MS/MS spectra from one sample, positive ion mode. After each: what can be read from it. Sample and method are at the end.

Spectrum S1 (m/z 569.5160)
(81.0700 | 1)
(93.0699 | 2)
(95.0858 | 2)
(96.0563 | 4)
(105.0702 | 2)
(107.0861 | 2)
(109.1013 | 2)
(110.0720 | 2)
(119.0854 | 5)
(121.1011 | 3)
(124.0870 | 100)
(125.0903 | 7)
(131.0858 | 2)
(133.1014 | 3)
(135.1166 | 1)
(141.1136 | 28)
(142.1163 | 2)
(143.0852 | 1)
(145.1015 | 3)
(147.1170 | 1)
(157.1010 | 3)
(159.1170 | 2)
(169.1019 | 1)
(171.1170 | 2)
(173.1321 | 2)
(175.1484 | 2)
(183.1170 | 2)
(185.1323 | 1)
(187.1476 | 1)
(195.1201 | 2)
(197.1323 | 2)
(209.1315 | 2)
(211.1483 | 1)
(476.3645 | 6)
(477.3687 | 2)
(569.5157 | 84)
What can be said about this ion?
Fragments with one fitting formula: 124.0870 C6H10N3+, 119.0854 C9H11+. tR 1022 s.

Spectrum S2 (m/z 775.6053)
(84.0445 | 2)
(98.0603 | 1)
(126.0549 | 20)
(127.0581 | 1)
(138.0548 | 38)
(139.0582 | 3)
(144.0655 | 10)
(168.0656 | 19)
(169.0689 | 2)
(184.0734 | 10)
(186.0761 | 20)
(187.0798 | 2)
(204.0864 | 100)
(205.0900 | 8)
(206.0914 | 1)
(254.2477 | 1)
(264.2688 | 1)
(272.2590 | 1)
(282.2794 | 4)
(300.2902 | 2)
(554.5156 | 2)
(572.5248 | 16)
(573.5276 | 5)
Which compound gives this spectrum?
Ion C42H83N2O10+, likely [M+H]+ of C42H82N2O10; structure open. tR 1046 s.
Ranked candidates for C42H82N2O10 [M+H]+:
  CCCCCCCCCCCCCCC(O)C(=O)NC(COC1OC(CO)C(O)C(O)C1NC(C)=O)C(O)C(O)CCCCCCCCCCCC(C)C (in silico) 0.14
  CCCCCCCCCCCCCCC(O)C(=O)NC(COC1OC(CO)C(O)C(O)C1NC(C)=O)C(O)C(O)CCCCCCCCCCCCCC 0.05
  not listed 0.81
Peak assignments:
  126.0549: C6H8NO2+
  138.0548: C7H8NO2+
  144.0655: C6H10NO3+
  168.0656: C8H10NO3+
  186.0761: C8H12NO4+
  204.0864: C8H14NO5+
  282.2794: C18H36NO+
  572.5248: C34H70NO5+

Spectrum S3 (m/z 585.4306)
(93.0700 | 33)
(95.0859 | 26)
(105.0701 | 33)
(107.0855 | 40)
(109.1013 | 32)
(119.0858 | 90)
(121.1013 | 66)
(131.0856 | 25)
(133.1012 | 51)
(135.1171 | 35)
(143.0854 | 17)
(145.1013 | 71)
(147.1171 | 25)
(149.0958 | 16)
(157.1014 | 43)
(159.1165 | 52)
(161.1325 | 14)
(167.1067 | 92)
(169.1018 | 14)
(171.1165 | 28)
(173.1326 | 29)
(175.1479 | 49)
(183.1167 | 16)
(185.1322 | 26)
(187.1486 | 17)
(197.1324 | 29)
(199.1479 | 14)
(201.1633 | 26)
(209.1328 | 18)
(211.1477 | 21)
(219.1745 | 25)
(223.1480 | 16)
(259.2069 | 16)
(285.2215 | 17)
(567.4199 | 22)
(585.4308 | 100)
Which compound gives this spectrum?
[M+H]+ of C40H56O3; best candidate, uncertain: Antheraxanthin, CC(C=CC=C(C)C=CC1=C(C)CC(O)CC1(C)C)=CC=CC=C(C)C=CC=C(C)C=CC12OC1(C)CC(O)CC2(C)C. tR 1002 s.
Ranked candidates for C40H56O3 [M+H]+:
  Antheraxanthin, CC(C=CC=C(C)C=CC1=C(C)CC(O)CC1(C)C)=CC=CC=C(C)C=CC=C(C)C=CC12OC1(C)CC(O)CC2(C)C 0.51
  Flavoxanthin, CC(C=CC=C(C)C=CC1C(C)=CC(O)CC1(C)C)=CC=CC=C(C)C=CC=C(C)C1C=C2C(C)(C)CC(O)CC2(C)O1 0.14
  CC(C=CC=C(C)C=CC1C(C)=CC(O)CC1(C)C)=CC=CC=C(C)C=CC=C(C)C=CC1(O)C(C)=CC(O)CC1(C)C 0.07
  not listed 0.28
Peak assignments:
  93.0700: C7H9+
  95.0859: C7H11+
  105.0701: C8H9+
  107.0855: C8H11+
  109.1013: C8H13+
  119.0858: C9H11+
  121.1013: C9H13+
  131.0856: C10H11+
  133.1012: C10H13+
  135.1171: C10H15+
  143.0854: C11H11+
  145.1013: C11H13+
  147.1171: C11H15+
  149.0958: C10H13O+
  157.1014: C12H13+
  159.1165: C12H15+
  161.1325: C12H17+
  167.1067: C10H15O2+
  169.1018: C13H13+
  171.1165: C13H15+
  173.1326: C13H17+
  175.1479: C13H19+
  183.1167: C14H15+
  185.1322: C14H17+
  187.1486: C14H19+
  197.1324: C15H17+
  199.1479: C15H19+
  201.1633: C15H21+
  209.1328: C16H17+
  211.1477: C16H19+
  219.1745: C15H23O+
  223.1480: C17H19+
  285.2215: C20H29O+
  567.4199: C40H55O2+ loss of H2O
  585.4308: C40H57O3+ precursor

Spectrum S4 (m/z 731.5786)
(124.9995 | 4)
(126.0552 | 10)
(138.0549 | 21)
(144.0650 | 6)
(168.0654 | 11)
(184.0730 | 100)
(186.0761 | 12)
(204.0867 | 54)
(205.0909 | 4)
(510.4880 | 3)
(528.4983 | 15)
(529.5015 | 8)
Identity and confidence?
Losses from the precursor: C8H13NO5 to 528.4983. Fragments with one fitting formula: 168.0654 C8H10NO3+, 144.0650 C6H10NO3+, 138.0549 C7H8NO2+, 126.0552 C6H8NO2+. tR 987 s.

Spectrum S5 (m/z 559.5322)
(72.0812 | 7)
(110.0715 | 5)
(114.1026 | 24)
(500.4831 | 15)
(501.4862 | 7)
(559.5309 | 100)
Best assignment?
Fragments with one fitting formula: 114.1026 C5H12N3+, 72.0812 C4H10N+. tR 1014 s.

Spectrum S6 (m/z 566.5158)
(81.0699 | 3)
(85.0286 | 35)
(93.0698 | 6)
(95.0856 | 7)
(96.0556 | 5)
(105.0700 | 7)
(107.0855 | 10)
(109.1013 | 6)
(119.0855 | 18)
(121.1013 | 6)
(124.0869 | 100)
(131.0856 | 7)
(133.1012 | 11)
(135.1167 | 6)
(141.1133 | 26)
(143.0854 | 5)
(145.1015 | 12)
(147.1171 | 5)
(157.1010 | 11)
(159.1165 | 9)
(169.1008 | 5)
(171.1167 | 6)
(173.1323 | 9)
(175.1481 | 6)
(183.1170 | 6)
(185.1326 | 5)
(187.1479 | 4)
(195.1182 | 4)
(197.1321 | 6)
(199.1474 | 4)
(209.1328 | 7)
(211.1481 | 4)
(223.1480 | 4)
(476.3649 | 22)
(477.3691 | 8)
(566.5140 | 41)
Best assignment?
Fragments with one fitting formula: 173.1323 C13H17+, 171.1167 C13H15+, 159.1165 C12H15+, 157.1010 C12H13+, 147.1171 C11H15+, 145.1015 C11H13+, 141.1133 C6H13N4+, 135.1167 C10H15+, 133.1012 C10H13+, 131.0856 C10H11+, 124.0869 C6H10N3+, 121.1013 C9H13+, 119.0855 C9H11+, 109.1013 C8H13+, 107.0855 C8H11+, 105.0700 C8H9+, 95.0856 C7H11+, 93.0698 C7H9+, 85.0286 C4H5O2+. tR 1038 s.

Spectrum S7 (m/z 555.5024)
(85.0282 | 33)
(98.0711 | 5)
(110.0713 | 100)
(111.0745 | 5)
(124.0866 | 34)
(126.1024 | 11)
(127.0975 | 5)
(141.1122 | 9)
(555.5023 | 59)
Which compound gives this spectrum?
Fragments with one fitting formula: 127.0975 C5H11N4+, 126.1024 C6H12N3+, 124.0866 C6H10N3+, 110.0713 C5H8N3+, 98.0711 C4H8N3+, 85.0282 C4H5O2+. tR 1038 s.

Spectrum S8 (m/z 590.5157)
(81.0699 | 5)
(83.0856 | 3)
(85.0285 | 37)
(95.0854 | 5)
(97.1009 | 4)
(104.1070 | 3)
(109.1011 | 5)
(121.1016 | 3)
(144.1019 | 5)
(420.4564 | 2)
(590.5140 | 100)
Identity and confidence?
Ranked ion formulas (unconfirmed): C37H68NO4+ (100% of fragment height). Assuming C37H68NO4+: main product ions: 420.4564 C29H58N+, 121.1016 C9H13+, 109.1011 C8H13+, 97.1009 C7H13+, 95.0854 C7H11+, 85.0285 C4H5O2+, 83.0856 C6H11+, 81.0699 C6H9+. tR 1014 s.

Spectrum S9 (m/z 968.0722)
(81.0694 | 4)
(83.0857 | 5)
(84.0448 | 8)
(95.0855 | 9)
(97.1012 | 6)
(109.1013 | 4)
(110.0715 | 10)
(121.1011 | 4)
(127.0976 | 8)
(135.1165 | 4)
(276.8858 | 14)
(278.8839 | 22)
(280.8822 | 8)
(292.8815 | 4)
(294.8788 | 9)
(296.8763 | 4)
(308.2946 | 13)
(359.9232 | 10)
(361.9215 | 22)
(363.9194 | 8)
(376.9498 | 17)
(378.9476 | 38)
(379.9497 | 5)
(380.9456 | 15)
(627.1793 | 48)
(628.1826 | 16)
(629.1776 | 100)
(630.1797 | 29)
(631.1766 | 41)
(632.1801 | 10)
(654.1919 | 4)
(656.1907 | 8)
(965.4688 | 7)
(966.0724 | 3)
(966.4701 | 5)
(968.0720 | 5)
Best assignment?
Fragments with one fitting formula: 127.0976 C5H11N4+, 97.1012 C7H13+, 95.0855 C7H11+, 84.0448 C4H6NO+, 83.0857 C6H11+. tR 974 s.

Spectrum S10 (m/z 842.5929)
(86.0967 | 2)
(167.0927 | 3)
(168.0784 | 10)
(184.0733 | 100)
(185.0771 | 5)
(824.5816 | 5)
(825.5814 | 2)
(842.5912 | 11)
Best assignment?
Ion formula probably C46H85NO10P+. tR 999 s.
Peak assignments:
  168.0784: C5H15NO3P+
  184.0733: C5H15NO4P+
  824.5816: C46H83NO9P+ loss of H2O
  842.5912: C46H85NO10P+ precursor

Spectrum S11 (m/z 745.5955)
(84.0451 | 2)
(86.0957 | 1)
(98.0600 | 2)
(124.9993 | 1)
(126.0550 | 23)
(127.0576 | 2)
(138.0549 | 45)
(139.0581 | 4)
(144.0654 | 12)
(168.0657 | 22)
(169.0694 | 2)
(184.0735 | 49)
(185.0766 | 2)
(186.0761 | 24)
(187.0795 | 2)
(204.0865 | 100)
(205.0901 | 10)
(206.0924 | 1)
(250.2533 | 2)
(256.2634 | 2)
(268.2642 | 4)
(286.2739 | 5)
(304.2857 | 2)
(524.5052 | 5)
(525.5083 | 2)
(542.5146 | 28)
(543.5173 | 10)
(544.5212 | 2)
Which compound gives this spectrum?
Losses from the precursor: C8H13NO5 to 542.5146. Fragments with one fitting formula: 168.0657 C8H10NO3+, 144.0654 C6H10NO3+, 138.0549 C7H8NO2+, 126.0550 C6H8NO2+. tR 1028 s.

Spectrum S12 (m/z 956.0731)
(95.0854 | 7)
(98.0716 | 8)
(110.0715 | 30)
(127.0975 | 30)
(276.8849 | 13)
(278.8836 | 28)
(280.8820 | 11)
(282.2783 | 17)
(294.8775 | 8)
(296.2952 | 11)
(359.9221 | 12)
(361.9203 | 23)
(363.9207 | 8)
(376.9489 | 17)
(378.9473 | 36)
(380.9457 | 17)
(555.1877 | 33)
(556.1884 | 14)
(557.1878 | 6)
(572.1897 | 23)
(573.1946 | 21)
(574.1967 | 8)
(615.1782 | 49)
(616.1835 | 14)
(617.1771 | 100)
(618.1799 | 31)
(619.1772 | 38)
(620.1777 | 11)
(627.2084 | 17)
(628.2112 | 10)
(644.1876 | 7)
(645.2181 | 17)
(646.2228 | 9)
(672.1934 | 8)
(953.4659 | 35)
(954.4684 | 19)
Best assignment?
Fragments with one fitting formula: 127.0975 C5H11N4+, 95.0854 C7H11+. tR 997 s.

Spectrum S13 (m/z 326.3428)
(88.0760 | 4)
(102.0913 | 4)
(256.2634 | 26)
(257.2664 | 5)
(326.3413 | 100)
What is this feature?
Ion C21H44NO+, likely [M+H]+ of C21H43NO; structure open. Class: Fatty Acyls. tR 983 s.
Ranked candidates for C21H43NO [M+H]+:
  amylamine-C16:0, CCCCCCCCCCCCCCCC(=O)NCCCCC 0.16
  N-(3-methylbutyl)hexadecanamide, CCCCCCCCCCCCCCCC(=O)NCCC(C)C 0.10
  CCCCCCCCCCCCCCCC(=O)NCC(C)CC (in silico) 0.06
  not listed 0.68
Peak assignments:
  88.0760: C4H10NO+
  102.0913: C5H12NO+
  256.2634: C16H34NO+ loss of C5H10
  326.3413: C21H44NO+ precursor

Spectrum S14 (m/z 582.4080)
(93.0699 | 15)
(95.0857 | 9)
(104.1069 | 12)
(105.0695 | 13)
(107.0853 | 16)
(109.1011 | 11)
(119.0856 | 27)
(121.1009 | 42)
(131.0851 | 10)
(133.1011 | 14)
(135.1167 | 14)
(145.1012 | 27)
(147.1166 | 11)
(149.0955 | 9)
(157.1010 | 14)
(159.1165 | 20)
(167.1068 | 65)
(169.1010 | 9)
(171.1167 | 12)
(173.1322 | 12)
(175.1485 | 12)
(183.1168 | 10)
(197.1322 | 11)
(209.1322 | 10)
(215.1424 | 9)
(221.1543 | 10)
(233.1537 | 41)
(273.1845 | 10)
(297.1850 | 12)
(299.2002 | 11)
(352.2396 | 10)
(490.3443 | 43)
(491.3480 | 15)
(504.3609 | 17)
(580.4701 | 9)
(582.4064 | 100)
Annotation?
Losses from the precursor: C6H6 to 504.3609. Fragments with one fitting formula: 173.1322 C13H17+, 171.1167 C13H15+, 169.1010 C13H13+, 167.1068 C10H15O2+, 159.1165 C12H15+, 157.1010 C12H13+, 149.0955 C10H13O+, 147.1166 C11H15+, 145.1012 C11H13+, 135.1167 C10H15+, 133.1011 C10H13+, 131.0851 C10H11+, 121.1009 C9H13+, 119.0856 C9H11+, 109.1011 C8H13+, 107.0853 C8H11+, 105.0695 C8H9+, 104.1069 C5H14NO+, 95.0857 C7H11+, 93.0699 C7H9+. tR 982 s.

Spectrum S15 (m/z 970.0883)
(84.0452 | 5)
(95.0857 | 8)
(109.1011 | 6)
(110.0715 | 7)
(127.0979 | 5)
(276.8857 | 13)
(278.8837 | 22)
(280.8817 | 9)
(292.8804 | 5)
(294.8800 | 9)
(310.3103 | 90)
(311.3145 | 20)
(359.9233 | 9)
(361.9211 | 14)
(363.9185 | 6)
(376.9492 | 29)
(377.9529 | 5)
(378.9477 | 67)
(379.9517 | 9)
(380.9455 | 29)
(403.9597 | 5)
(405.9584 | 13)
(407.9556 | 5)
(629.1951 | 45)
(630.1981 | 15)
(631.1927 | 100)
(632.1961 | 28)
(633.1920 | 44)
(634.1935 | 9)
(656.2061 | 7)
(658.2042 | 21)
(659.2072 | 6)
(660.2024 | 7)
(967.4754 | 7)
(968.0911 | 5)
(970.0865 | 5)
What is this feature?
Fragments with one fitting formula: 109.1011 C8H13+, 95.0857 C7H11+. tR 1017 s.

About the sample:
Sample origin: Iotrochota (sponge)
Study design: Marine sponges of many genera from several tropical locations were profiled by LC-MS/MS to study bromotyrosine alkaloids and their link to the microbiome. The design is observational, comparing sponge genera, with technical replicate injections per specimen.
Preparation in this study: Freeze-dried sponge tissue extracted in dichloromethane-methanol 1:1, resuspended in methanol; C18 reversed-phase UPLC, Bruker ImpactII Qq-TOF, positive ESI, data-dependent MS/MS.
Sample: material: frozen sponge tissue; setting: Solomon Islands; extract: dichloromethane-methanol (1:1); method: C18 reversed phase, positive ESI, Bruker ImpactII Qq-TOF
Data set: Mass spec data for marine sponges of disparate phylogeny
Tags: Marine sponge, Natural products
